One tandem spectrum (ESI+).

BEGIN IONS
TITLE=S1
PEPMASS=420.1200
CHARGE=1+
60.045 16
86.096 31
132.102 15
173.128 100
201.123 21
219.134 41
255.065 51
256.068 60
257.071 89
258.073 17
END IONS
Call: Small ions: 173.128 C8H17N2O2+, 132.102 C6H14NO2+, 86.096 C5H12N+, 60.045 C2H6NO+. Formula: undetermined. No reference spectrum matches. Eluted at 2.7 min.

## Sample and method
Source given for the study: C57BL/6N
MS platform: Q Exactive
Time: post stress
Latitude and longitude as deposited: 42.06 N, 87.67 W
Material: control food
Extract: methanol-water (1:1)
Method: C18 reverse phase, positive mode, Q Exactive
Study: ONR Primary - Stool
